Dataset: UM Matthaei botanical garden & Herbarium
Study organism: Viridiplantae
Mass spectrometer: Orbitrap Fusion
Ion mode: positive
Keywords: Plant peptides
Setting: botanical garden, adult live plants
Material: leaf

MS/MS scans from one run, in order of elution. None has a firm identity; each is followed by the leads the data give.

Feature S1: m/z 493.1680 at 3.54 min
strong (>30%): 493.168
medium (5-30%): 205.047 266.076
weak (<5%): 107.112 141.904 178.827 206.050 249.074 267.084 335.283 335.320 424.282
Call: C22H30NaO11+; most likely C22H30O11 as [M+Na]+. No structure assigned. A better scan would help confirm this. Estimated probability 0.81.
Candidates for C22H30O11 [M+Na]+, with the chance of each: COc1cc(C(O)C(CO)Oc2c(OC)cc(C(O)C(O)CO)cc2OC)cc(OC)c1O (in silico): 11%; not listed: 89%
Fragment ions: 205.047 = C9H10NaO4+; 249.074 = C11H14NaO5+; 267.084 = C11H16NaO6+; 493.168 = C22H30NaO11+ (precursor)

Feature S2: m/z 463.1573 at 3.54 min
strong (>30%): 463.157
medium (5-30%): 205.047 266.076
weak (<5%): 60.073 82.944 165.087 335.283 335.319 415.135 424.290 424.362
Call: The ion is C21H28NaO10+. A better scan would help confirm this.

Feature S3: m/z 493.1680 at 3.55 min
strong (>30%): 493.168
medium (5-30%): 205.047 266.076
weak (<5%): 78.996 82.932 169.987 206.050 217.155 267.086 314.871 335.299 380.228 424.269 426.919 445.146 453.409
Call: Tentative composition C22H30NaO11+. A better scan would help confirm this.

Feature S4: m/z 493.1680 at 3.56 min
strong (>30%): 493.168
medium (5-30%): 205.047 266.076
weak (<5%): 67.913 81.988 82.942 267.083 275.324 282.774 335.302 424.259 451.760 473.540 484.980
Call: C22H30NaO11+; most likely C22H30O11 as [M+Na]+. No structure assigned. A better scan would help confirm this. Estimated probability 0.81.
Candidates for C22H30O11 [M+Na]+, with the chance of each: COc1cc(C(O)C(CO)Oc2c(OC)cc(C(O)C(O)CO)cc2OC)cc(OC)c1O (in silico): 11%; not listed: 89%
Fragment ions: 205.047 = C9H10NaO4+; 266.076 = C11H15NaO6+•; 493.168 = C22H30NaO11+ (precursor)

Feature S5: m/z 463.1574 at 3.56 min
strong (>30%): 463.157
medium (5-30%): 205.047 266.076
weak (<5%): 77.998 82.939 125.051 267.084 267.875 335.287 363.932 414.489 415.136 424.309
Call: [M+Na]+ of C21H28O10; best candidate, uncertain: COc1cc(C(O)C(CO)Oc2c(OC)cc(C(O)C(O)CO)cc2OC)ccc1O. Estimated probability 0.59.
Candidates for C21H28O10 [M+Na]+, with the chance of each: COc1cc(C(O)C(CO)Oc2c(OC)cc(C(O)C(O)CO)cc2OC)ccc1O: 59%; not listed: 41%
Fragment ions: 205.047 = C9H10NaO4+; 266.076 = C11H15NaO6+•; 267.084 = C11H16NaO6+; 415.136 = C20H24NaO8+ (loss of CH4O2); 463.157 = C21H28NaO10+ (precursor)

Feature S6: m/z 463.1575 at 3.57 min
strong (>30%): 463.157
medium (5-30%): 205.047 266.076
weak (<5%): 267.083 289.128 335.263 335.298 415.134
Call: [M+Na]+ of C21H28O10; best candidate, uncertain: COc1cc(C(O)C(CO)Oc2c(OC)cc(C(O)C(O)CO)cc2OC)ccc1O. Estimated probability 0.60.
Candidates for C21H28O10 [M+Na]+, with the chance of each: COc1cc(C(O)C(CO)Oc2c(OC)cc(C(O)C(O)CO)cc2OC)ccc1O: 60%; not listed: 40%
Fragment ions: 205.047 = C9H10NaO4+; 266.076 = C11H15NaO6+•; 463.157 = C21H28NaO10+ (precursor)

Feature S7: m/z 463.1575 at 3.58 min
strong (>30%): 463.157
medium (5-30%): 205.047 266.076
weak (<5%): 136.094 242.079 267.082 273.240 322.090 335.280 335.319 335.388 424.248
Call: The ion is C21H28NaO10+. A better scan would help confirm this.

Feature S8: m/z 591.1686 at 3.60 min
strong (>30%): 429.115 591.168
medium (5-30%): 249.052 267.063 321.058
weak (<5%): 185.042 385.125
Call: [M+Na]+ of C26H32O14; a weak lead is O=C(OCc1ccccc1)c1c(OC2OC(CO)C(O)C(O)C2O)cccc1OC1OC(CO)C(O)C(O)C1O or something close to it. Likely class: Organooxygen compounds. Estimated probability 0.51.
Candidates for C26H32O14 [M+Na]+, with the chance of each: O=C(OCc1ccccc1)c1c(OC2OC(CO)C(O)C(O)C2O)cccc1OC1OC(CO)C(O)C(O)C1O: 12%; O=C(OCc1ccccc1)c1cccc(OC2OC(CO)C(O)C(O)C2O)c1OC1OC(CO)C(O)C(O)C1O: 11%; not listed: 77%
Fragment ions: 249.052 = C14H10NaO3+; 267.063 = C14H12NaO4+; 321.058 = C13H14NaO8+; 429.115 = C20H22NaO9+; 591.168 = C26H32NaO14+ (precursor)

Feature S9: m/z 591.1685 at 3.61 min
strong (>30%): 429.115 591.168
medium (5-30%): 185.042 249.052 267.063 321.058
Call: [M+Na]+ of C26H32O14; a weak lead is O=C(OCc1ccccc1)c1c(OC2OC(CO)C(O)C(O)C2O)cccc1OC1OC(CO)C(O)C(O)C1O or something close to it. Likely class: Organooxygen compounds. Estimated probability 0.51.
Candidates for C26H32O14 [M+Na]+, with the chance of each: O=C(OCc1ccccc1)c1c(OC2OC(CO)C(O)C(O)C2O)cccc1OC1OC(CO)C(O)C(O)C1O: 12%; O=C(OCc1ccccc1)c1cccc(OC2OC(CO)C(O)C(O)C2O)c1OC1OC(CO)C(O)C(O)C1O: 11%; not listed: 77%
Fragment ions: 185.042 = C6H10NaO5+; 267.063 = C14H12NaO4+; 429.115 = C20H22NaO9+; 591.168 = C26H32NaO14+ (precursor)

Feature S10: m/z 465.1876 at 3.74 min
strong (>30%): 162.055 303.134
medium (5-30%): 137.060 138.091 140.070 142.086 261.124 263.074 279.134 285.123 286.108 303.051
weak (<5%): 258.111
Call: C22H29N2O9+; most likely C22H28N2O9 as [M+H]+. No structure assigned. A better scan would help confirm this. Estimated probability 0.86.
Fragment ions: 137.060 = C8H9O2+; 138.091 = C8H12NO+; 140.070 = C7H10NO2+; 142.086 = C7H12NO2+; 261.124 = C14H17N2O3+; 285.123 = C16H17N2O3+; 286.108 = C16H16NO4+; 303.051 = C15H11O7+; 303.134 = C16H19N2O4+

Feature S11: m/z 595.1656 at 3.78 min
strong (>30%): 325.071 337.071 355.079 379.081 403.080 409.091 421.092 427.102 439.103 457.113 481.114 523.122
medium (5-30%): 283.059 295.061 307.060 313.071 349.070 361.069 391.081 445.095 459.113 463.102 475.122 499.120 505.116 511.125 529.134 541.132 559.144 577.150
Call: The ion is C27H31O15+. A better scan would help confirm this.

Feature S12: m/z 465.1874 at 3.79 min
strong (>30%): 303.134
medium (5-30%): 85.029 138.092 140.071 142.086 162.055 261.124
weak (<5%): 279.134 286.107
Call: C22H29N2O9+; most likely C22H28N2O9 as [M+H]+. No structure assigned. A better scan would help confirm this. Estimated probability 0.89.
Fragment ions: 85.029 = C4H5O2+; 138.092 = C8H12NO+; 140.071 = C7H10NO2+; 142.086 = C7H12NO2+; 261.124 = C14H17N2O3+; 279.134 = C14H19N2O4+; 303.134 = C16H19N2O4+

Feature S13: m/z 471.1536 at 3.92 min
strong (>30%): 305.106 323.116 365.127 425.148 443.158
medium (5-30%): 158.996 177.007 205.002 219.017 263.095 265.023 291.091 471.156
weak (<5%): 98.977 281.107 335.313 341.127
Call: Probably not a sample metabolite as such: iron adduct ion, FeC18H31N4O7+. Estimated probability 0.54.

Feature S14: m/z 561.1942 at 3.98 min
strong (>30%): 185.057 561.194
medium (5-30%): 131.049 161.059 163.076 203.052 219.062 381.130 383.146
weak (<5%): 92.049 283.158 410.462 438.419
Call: Tentative composition C26H34NaO12+. A better scan would help confirm this. Estimated probability 0.84.
Fragment ions: 131.049 = C9H7O+; 163.076 = C10H11O2+; 185.057 = C10H10NaO2+; 561.194 = C26H34NaO12+ (precursor)

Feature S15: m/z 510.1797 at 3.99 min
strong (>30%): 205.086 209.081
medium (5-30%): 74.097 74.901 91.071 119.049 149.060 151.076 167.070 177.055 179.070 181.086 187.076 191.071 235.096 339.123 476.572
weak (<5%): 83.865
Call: Tentative composition C24H32NO9S+. Estimated probability 0.79.
Fragment ions: 74.097 = C4H12N+; 119.049 = C8H7O+; 149.060 = C9H9O2+; 151.076 = C9H11O2+; 177.055 = C10H9O3+; 179.070 = C10H11O3+; 181.086 = C10H13O3+; 187.076 = C12H11O2+; 191.071 = C11H11O3+; 205.086 = C12H13O3+; 209.081 = C11H13O4+; 339.123 = C20H19O5+

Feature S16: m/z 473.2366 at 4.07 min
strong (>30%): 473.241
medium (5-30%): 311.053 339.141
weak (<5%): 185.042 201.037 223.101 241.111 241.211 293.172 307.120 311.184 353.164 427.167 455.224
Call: The ion is C21H38NaO10+. A better scan would help confirm this.
